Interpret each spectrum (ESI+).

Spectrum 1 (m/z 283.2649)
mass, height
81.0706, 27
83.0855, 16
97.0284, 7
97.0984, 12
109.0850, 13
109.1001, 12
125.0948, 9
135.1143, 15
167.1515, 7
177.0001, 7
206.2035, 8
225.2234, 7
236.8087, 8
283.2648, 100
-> Best ion formula, uncertain: C18H35O2+. Observed at 388 s.

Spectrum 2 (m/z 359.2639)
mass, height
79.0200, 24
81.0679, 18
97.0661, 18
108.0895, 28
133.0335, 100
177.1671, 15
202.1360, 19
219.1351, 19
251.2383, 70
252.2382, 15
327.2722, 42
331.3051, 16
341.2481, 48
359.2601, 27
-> No confident formula. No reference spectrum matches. Observed at 369 s.

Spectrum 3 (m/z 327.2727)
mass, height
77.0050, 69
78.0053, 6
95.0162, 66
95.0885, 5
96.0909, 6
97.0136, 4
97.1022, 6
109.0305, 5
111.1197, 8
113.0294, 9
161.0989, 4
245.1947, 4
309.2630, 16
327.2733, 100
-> Losses from the precursor: H2O to 309.2630. Low-mass fragments fit 97.1022 C7H13+. No confident formula. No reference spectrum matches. Observed at 366 s.

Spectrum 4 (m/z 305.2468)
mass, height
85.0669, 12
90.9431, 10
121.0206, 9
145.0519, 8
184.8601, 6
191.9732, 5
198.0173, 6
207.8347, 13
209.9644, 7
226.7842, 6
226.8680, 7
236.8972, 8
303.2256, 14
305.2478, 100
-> Best ion formula, uncertain: C18H34NaO2+. Another ion of the same compound would help confirm this. Observed at 382 s.

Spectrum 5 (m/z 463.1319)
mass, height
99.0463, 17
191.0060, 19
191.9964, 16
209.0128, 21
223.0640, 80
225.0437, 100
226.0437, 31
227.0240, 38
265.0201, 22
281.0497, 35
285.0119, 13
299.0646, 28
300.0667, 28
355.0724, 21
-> No confident formula. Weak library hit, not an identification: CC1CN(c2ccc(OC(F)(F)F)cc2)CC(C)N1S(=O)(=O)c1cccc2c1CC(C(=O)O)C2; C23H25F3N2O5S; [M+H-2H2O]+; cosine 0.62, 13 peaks. Observed at 384 s.

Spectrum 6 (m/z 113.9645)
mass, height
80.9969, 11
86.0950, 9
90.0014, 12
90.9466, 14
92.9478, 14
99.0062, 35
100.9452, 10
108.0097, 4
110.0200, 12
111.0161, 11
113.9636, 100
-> Probably not a sample metabolite as such: iron adduct ion, FeC2H4NO+. This scan alone may not settle the call. (p = 0.95). Observed at 376 s.

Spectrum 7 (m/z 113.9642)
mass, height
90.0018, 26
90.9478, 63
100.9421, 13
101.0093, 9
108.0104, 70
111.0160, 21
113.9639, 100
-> Probably not a sample metabolite as such: iron adduct ion, FeC2H4NO+. (p = 0.97). Observed at 369 s.

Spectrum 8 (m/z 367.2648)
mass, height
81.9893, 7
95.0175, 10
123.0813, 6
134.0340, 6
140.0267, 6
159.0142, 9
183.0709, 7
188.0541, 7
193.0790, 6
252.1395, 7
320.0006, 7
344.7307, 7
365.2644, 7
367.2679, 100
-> Low-mass fragments fit 123.0813 C8H11O+. No confident formula. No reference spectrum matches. Observed at 371 s.

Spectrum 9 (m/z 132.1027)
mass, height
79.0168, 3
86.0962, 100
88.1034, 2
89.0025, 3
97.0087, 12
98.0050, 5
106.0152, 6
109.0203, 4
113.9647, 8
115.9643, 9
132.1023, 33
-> [M+H]+ of C6H13NO2; a weak lead is Leucine, CC(C)CC(N)C(=O)O or something close to it. Likely class: Carboxylic acids and derivatives. (p = 0.52). Observed at 364 s.
Annotated peaks: 86.0962 C5H12N+ (CH2O2 lost) | 132.1023 C6H14NO2+ (precursor)
Candidates for C6H13NO2 [M+H]+, with the chance of each: Leucine, CC(C)CC(N)C(=O)O: 0.52 | Isoleucine, CCC(C)C(N)C(=O)O: 0.07 | not listed: 0.41

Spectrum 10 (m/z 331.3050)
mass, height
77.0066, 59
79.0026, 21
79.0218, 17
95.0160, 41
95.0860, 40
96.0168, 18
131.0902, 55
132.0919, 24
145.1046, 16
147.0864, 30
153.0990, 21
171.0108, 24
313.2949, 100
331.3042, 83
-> Losses from the precursor: H2O to 313.2949. Low-mass fragments fit 95.0860 C7H11+. No confident formula. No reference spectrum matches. Observed at 388 s.

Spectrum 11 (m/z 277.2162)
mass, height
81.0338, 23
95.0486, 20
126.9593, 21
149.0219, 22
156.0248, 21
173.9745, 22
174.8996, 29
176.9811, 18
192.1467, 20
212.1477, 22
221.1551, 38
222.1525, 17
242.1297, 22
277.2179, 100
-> Best ion formula, uncertain: C18H29O2+. Much of the strong signal is not assigned to this ion. Observed at 381 s.

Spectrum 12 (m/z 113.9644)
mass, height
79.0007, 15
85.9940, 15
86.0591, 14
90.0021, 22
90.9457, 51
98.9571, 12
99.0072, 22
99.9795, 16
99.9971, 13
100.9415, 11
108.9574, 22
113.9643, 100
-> Probably not a sample metabolite as such: iron adduct ion, FeC2H4NO+. This scan alone may not settle the call. (p = 0.95). Observed at 377 s.

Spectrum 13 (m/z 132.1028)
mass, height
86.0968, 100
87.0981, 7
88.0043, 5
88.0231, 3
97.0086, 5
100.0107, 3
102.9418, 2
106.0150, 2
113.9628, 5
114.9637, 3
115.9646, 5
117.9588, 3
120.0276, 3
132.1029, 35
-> [M+H]+ of C6H13NO2; a weak lead is Leucine, CC(C)CC(N)C(=O)O or something close to it. Likely class: Carboxylic acids and derivatives. (p = 0.51). Observed at 367 s.
Annotated peaks: 86.0968 C5H12N+ (CH2O2 lost) | 132.1029 C6H14NO2+ (precursor)
Candidates for C6H13NO2 [M+H]+, with the chance of each: Leucine, CC(C)CC(N)C(=O)O: 0.51 | Isoleucine, CCC(C)C(N)C(=O)O: 0.07 | not listed: 0.42

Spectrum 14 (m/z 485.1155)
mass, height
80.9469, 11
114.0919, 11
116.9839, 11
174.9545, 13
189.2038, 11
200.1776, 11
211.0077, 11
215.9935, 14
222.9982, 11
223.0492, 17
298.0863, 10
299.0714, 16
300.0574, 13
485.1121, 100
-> Best ion formula, uncertain: C23H21F3N2NaO3S+. Another ion of the same compound would help confirm this. (p = 0.81). Observed at 385 s.
Annotated peaks: 114.0919 C6H12NO+ | 485.1121 C23H21F3N2NaO3S+ (precursor)

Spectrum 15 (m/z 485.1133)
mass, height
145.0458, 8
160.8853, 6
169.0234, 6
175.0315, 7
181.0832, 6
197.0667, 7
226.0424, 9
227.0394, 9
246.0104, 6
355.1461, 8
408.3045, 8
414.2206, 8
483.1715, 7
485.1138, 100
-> Best ion formula, uncertain: C23H21F3N2NaO3S+. Another ion of the same compound would help confirm this. (p = 0.60). Observed at 388 s.
Annotated peaks: 227.0394 C11H6F2N2Na+ | 355.1461 C20H20FN2O3+ | 485.1138 C23H21F3N2NaO3S+ (precursor)

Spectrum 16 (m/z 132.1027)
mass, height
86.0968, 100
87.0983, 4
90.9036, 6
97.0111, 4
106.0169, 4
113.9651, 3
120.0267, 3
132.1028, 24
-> Ion C6H14NO2+, likely [M+H]+ of C6H13NO2; structure open. Likely class: Carboxylic acids and derivatives. This scan alone may not settle the call. (p = 0.93). Observed at 361 s.
Annotated peaks: 86.0968 C5H12N+ (CH2O2 lost) | 132.1028 C6H14NO2+ (precursor)
Candidates for C6H13NO2 [M+H]+, with the chance of each: Leucine, CC(C)CC(N)C(=O)O: 0.47 | Isoleucine, CCC(C)C(N)C(=O)O: 0.06 | not listed: 0.47

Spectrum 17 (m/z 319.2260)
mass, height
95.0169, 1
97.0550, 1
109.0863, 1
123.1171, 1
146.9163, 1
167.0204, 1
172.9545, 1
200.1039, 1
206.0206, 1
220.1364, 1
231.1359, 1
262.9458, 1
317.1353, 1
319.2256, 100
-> Composition C18H32NaO3+; not identified further. Another ion of the same compound would help confirm this. Observed at 362 s.

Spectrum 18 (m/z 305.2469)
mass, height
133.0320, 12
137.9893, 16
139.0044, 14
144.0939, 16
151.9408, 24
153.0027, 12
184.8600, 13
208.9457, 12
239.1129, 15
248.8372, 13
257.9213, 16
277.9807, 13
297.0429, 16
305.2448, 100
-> Best ion formula, uncertain: C18H34NaO2+. Another ion of the same compound would help confirm this. Much of the strong signal is not assigned to this ion. Observed at 383 s.

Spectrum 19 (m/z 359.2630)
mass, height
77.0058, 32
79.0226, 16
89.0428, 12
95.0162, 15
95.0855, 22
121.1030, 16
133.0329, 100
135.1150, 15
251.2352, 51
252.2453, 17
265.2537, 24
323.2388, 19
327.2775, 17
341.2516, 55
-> Losses from the precursor: H2O to 341.2516. Low-mass fragments fit 95.0855 C7H11+. No confident formula. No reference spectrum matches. Observed at 371 s.

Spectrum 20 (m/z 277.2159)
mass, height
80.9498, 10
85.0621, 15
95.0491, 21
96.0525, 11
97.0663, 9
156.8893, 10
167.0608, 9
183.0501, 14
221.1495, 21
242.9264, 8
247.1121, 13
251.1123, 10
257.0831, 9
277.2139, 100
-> Best ion formula, uncertain: C16H30NaO2+. Another ion of the same compound would help confirm this. Observed at 367 s.

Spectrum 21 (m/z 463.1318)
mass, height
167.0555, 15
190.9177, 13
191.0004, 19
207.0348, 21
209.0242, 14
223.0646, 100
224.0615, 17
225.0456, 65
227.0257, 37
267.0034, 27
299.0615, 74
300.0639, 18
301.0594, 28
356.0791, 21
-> Composition C23H22F3N2O3S+; not identified further. This scan alone may not settle the call. (p = 0.97). Observed at 387 s.
Annotated peaks: 299.0615 C16H13NO3S+• | 301.0594 C16H8F3N2O+

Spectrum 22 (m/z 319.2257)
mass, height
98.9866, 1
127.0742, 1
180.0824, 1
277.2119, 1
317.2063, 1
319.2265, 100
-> Best ion formula, uncertain: C18H32NaO3+. Observed at 364 s.

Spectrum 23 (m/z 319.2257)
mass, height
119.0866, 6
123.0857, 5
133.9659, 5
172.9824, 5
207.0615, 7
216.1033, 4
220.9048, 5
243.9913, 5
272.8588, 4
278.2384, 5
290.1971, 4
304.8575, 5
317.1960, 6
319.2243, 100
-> Best ion formula, uncertain: C18H32NaO3+. Another ion of the same compound would help confirm this. Observed at 359 s.

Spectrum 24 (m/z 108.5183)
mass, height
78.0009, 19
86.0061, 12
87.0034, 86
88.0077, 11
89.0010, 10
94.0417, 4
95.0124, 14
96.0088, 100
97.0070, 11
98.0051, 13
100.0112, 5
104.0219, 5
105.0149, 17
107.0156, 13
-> No confident formula. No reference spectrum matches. Observed at 386 s.

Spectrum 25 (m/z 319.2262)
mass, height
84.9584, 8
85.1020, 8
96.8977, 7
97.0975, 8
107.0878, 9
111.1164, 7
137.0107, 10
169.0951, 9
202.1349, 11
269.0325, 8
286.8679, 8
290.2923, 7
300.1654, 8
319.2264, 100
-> Best ion formula, uncertain: C18H32NaO3+. Another ion of the same compound would help confirm this. Observed at 358 s.

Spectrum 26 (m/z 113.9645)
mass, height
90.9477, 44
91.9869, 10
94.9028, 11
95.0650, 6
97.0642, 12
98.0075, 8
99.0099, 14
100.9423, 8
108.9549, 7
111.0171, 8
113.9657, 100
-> Probably not a sample metabolite as such: iron adduct ion, FeC2H4NO+. This scan alone may not settle the call. (p = 0.95). Observed at 365 s.

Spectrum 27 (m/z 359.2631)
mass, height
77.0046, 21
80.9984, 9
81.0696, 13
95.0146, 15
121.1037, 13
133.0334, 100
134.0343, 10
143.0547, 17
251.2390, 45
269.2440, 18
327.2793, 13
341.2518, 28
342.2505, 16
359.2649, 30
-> Losses from the precursor: H2O to 341.2518. Low-mass fragments fit 81.0696 C6H9+. No confident formula. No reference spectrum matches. Observed at 370 s.

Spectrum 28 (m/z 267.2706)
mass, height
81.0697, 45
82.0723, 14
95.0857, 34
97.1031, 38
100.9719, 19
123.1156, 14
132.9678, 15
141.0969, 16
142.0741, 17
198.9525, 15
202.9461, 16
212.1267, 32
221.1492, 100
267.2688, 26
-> Best ion formula, uncertain: C18H35O+. This spectrum alone may not be enough to confirm it. Much of the strong signal is not assigned to this ion. Observed at 378 s.

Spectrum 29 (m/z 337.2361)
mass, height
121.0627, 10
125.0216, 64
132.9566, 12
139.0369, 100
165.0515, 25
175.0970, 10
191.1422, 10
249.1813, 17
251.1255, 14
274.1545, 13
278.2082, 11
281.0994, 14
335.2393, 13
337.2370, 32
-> Best ion formula, uncertain: C18H34NaO4+. (p = 0.61). Observed at 376 s.
Annotated peaks: 121.0627 C6H10NaO+ | 125.0216 C4H6NaO3+ | 139.0369 C5H8NaO3+ | 175.0970 C8H15O4+ | 191.1422 C11H20NaO+ | 251.1255 C12H20NaO4+ (C6H14 lost) | 337.2370 C18H34NaO4+ (precursor)

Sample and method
MS platform: maXis
Study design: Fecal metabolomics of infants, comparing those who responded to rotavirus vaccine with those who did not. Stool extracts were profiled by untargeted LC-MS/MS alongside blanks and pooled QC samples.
Run type: blank
Project: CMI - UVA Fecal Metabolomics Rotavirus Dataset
Keywords: CMI, GNPS, Fecal, Metabolomics
